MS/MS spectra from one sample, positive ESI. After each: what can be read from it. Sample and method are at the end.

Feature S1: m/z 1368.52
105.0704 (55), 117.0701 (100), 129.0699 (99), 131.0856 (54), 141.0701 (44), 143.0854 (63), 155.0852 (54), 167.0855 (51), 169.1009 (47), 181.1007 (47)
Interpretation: Small ions: 169.1009 C13H13+, 155.0852 C12H11+, 143.0854 C11H11+, 141.0701 C11H9+, 131.0856 C10H11+, 129.0699 C10H9+, 117.0701 C9H9+, 105.0704 C8H9+. It comes off at 455 s.

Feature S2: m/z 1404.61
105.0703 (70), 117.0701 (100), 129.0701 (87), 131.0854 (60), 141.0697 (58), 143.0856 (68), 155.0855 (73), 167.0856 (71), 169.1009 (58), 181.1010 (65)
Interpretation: Small ions: 169.1009 C13H13+, 155.0855 C12H11+, 143.0856 C11H11+, 141.0697 C11H9+, 131.0854 C10H11+, 129.0701 C10H9+, 117.0701 C9H9+, 105.0703 C8H9+. It comes off at 458 s.

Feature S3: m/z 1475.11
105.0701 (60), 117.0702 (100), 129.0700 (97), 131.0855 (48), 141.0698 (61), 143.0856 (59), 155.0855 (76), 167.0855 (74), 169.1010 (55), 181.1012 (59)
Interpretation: Small ions: 169.1010 C13H13+, 155.0855 C12H11+, 143.0856 C11H11+, 141.0698 C11H9+, 131.0855 C10H11+, 129.0700 C10H9+, 117.0702 C9H9+, 105.0701 C8H9+. It comes off at 459 s.

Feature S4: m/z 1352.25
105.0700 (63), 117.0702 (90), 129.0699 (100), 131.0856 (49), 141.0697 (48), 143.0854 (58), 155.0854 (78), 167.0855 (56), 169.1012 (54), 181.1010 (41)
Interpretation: Small ions: 169.1012 C13H13+, 155.0854 C12H11+, 143.0854 C11H11+, 141.0697 C11H9+, 131.0856 C10H11+, 129.0699 C10H9+, 117.0702 C9H9+, 105.0700 C8H9+. It comes off at 459 s.

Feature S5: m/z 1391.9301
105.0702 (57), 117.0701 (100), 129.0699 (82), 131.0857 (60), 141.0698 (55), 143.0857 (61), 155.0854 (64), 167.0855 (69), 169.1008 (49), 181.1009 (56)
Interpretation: Small ions: 169.1008 C13H13+, 155.0854 C12H11+, 143.0857 C11H11+, 141.0698 C11H9+, 131.0857 C10H11+, 129.0699 C10H9+, 117.0701 C9H9+, 105.0702 C8H9+. It comes off at 459 s.

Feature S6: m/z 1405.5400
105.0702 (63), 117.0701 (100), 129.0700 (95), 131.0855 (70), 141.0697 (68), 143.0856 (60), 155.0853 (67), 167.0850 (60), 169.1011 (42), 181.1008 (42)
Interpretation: Small ions: 169.1011 C13H13+, 155.0853 C12H11+, 143.0856 C11H11+, 141.0697 C11H9+, 131.0855 C10H11+, 129.0700 C10H9+, 117.0701 C9H9+, 105.0702 C8H9+. It comes off at 461 s.

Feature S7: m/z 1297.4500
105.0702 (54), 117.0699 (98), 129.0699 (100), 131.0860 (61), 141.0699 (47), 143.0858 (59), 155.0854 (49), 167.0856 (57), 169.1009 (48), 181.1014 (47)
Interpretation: Small ions: 169.1009 C13H13+, 155.0854 C12H11+, 143.0858 C11H11+, 141.0699 C11H9+, 131.0860 C10H11+, 129.0699 C10H9+, 117.0699 C9H9+, 105.0702 C8H9+. It comes off at 462 s.

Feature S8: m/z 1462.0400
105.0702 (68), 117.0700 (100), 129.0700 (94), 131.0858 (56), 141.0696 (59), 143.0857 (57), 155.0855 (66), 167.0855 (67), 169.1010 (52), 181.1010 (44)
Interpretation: Small ions: 169.1010 C13H13+, 155.0855 C12H11+, 143.0857 C11H11+, 141.0696 C11H9+, 131.0858 C10H11+, 129.0700 C10H9+, 117.0700 C9H9+, 105.0702 C8H9+. It comes off at 462 s.

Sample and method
The study covers: Homo sapiens, Felis catus
Instrument: qExactive
Study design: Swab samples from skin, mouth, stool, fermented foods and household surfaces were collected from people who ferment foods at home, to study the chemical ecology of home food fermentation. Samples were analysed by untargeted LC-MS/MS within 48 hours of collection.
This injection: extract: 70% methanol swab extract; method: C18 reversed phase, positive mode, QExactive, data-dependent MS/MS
Data set: Fermentation Festival Samples GNPS
Accession: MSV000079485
